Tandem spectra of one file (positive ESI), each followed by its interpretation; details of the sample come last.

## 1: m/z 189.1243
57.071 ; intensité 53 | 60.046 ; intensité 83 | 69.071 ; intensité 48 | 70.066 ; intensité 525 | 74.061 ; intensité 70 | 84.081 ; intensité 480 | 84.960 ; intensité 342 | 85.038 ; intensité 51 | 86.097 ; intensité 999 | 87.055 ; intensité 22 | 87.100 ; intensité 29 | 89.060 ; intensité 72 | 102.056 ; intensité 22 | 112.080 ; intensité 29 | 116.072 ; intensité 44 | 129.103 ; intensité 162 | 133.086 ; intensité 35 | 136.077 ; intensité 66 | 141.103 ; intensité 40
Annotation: Likely formula C8H16N2O3 ([M+H]+, ion C8H17N2O3+). (p = 0.82).
Assigned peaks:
  129.103: C6H13N2O+ (C2H4O2 lost)
  116.072: C5H10NO2+ (C3H7NO lost)
  89.060: C4H9O2+
  86.097: C5H12N+
  84.081: C5H10N+
  74.061: C3H8NO+
  70.066: C4H8N+
  69.071: C5H9+
  57.071: C4H9+

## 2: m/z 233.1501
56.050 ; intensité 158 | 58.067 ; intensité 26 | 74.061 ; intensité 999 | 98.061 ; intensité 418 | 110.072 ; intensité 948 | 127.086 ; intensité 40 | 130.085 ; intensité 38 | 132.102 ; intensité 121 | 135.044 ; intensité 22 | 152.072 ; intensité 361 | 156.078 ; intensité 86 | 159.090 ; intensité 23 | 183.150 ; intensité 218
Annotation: Ion formula probably C10H21N2O4+. (p = 0.55).
Assigned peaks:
  132.102: C6H14NO2+
  127.086: C6H11N2O+
  98.061: C5H8NO+
  74.061: C3H8NO+
  56.050: C3H6N+

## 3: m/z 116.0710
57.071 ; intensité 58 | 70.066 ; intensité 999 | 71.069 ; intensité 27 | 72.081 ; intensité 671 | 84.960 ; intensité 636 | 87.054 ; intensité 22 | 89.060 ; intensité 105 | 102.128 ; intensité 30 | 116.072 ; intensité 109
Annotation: [M+H]+ of C5H9NO2; best candidate, uncertain: Proline, O=C(O)C1CCCN1. (p = 0.58).
Assigned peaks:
  116.072: precursor
  89.060: C4H9O2+ (HCN lost)
  72.081: C4H10N+ (CO2 lost)
  70.066: C4H8N+ (CH2O2 lost)
  57.071: C4H9+ (CHNO2 lost)
Ranked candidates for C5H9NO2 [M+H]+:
  Proline, O=C(O)C1CCCN1 58%
  2-iminopentanoic acid, CCCC(=N)C(=O)O 5%
  something else 37%

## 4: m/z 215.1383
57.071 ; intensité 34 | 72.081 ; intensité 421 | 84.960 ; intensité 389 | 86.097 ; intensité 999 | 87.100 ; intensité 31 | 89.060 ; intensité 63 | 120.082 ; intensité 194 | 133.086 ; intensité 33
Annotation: Likely formula C10H18N2O3 ([M+H]+, ion C10H19N2O3+). (p = 0.71).
Assigned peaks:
  120.082: C8H10N+ (C2H9NO3 lost)
  89.060: C4H9O2+
  86.097: C5H12N+
  72.081: C4H10N+

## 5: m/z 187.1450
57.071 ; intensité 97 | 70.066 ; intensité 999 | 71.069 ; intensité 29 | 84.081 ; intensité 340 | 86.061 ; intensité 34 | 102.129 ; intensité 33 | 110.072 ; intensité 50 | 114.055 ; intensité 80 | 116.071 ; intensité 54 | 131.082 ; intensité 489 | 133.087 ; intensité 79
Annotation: Likely formula C9H18N2O2 ([M+H]+, ion C9H19N2O2+). (p = 0.79).
Assigned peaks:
  131.082: C5H11N2O2+ (C4H8 lost)
  116.071: C5H10NO2+ (C4H9N lost)
  114.055: C5H8NO2+ (C4H11N lost)
  84.081: C5H10N+
  70.066: C4H8N+
  57.071: C4H9+

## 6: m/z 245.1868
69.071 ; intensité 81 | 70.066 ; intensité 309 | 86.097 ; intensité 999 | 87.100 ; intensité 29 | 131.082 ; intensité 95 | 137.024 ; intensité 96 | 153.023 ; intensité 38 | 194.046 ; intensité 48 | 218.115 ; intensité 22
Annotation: Tentatively H-Leu-Ile-OH, CCC(C)C(NC(=O)C(N)CC(C)C)C(=O)O or a related isomer (C12H24N2O3, [M+H]+). (p = 0.56).
Assigned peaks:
  131.082: C5H11N2O2+
  86.097: C5H12N+
  70.066: C4H8N+
  69.071: C5H9+

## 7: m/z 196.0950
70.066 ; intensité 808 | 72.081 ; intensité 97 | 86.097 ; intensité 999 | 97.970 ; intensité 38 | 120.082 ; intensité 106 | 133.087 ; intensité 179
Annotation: Tentatively N-acetyl-l-leucine, CC(=O)NC(CC(C)C)C(=O)O or a related isomer (C8H15NO3, [M+Na]+). (p = 0.56).
Assigned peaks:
  86.097: C5H12N+
  72.081: C4H10N+
  70.066: C4H8N+

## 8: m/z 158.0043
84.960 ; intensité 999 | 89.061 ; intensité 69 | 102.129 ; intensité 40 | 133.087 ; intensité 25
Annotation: Likely inorganic or metal-containing ion. (p = 0.80).

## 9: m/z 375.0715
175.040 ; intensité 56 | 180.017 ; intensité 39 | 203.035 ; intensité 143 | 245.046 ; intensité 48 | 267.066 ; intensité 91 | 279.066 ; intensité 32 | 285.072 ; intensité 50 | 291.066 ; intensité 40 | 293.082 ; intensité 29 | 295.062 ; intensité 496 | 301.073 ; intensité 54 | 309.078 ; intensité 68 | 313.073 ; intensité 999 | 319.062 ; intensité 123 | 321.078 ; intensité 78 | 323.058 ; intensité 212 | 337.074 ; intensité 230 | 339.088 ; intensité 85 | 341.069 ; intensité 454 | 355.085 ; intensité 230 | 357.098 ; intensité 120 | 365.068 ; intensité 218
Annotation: Ion formula probably C18H15O9+.

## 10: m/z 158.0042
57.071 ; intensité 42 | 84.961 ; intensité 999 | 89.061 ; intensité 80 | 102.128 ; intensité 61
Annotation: Likely inorganic or metal-containing ion. (p = 0.80).

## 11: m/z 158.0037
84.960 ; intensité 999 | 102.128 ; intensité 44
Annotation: Likely inorganic or metal-containing ion. (p = 0.80).

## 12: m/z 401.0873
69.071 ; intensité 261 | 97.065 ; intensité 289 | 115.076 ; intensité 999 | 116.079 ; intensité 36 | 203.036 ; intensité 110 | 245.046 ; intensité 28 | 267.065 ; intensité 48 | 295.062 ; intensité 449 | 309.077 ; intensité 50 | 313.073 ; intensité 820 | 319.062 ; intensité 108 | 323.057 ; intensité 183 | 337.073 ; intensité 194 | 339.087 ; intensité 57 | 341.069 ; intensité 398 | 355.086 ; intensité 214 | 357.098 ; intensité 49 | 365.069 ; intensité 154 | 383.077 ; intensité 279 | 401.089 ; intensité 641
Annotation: Ion formula C20H17O9+; adduct and structure open.

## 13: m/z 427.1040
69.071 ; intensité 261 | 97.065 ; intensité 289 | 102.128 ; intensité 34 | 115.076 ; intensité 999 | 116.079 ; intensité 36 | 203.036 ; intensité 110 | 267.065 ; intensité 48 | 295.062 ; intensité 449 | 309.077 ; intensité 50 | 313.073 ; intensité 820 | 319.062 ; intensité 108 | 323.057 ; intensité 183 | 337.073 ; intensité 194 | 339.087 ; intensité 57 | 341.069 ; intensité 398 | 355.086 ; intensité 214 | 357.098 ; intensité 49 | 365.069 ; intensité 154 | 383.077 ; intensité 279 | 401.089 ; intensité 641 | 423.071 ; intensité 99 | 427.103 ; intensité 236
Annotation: Tentatively granaticin, CC1OC2CC(=O)OC2C2=C1C(=O)c1c(O)c3c(c(O)c1C2=O)C1CC(O)C3(O)C(C)O1 or a related isomer (C22H20O10, [M+H-H2O]+).

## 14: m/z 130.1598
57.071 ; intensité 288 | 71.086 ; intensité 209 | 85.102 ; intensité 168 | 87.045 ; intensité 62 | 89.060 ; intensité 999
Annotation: Ion formula probably C8H20N+. Some main peaks are unassigned, so the spectrum may be mixed.

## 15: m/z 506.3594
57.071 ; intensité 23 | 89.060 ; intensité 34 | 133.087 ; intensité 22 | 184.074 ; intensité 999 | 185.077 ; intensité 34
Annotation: A weak lead: LPC 18:0, C26H54NO7P, [M+H-H2O]+. (p = 0.62).
Assigned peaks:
  184.074: C5H15NO4P+

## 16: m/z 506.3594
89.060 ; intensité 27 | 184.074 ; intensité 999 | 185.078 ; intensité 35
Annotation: A weak lead: LPC 18:0, C26H54NO7P, [M+H-H2O]+. (p = 0.62).
Assigned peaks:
  184.074: C5H15NO4P+

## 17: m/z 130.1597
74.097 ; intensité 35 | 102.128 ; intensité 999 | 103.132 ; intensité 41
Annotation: Ion formula probably C8H20N+. (p = 0.89).
Assigned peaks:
  102.128: C6H16N+ (C2H4 lost)

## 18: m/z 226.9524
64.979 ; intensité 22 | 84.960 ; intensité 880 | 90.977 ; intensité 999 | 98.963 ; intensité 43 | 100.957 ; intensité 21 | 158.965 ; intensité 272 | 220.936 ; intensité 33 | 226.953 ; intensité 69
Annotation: Likely inorganic or metal-containing ion. (p = 0.80).

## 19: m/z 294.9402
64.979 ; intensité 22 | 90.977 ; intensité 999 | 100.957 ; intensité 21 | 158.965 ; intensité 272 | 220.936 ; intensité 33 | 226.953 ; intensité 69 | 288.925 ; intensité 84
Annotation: Likely inorganic or metal-containing ion. (p = 0.80).

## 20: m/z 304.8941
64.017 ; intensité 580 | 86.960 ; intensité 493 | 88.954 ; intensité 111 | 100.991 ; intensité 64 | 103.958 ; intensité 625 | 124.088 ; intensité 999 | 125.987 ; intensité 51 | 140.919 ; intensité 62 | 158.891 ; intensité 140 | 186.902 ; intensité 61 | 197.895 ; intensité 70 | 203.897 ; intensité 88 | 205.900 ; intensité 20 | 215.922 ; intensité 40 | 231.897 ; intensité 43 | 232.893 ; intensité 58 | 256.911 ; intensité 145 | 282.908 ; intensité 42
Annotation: Likely inorganic or metal-containing ion. (p = 0.65).

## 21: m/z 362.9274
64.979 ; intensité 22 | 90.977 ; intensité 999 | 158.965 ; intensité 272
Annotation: Likely inorganic or metal-containing ion. (p = 0.80).

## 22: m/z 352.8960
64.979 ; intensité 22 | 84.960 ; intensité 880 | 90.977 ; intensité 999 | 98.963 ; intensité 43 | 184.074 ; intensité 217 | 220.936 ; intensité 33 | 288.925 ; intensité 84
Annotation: Likely inorganic or metal-containing ion. (p = 0.65).
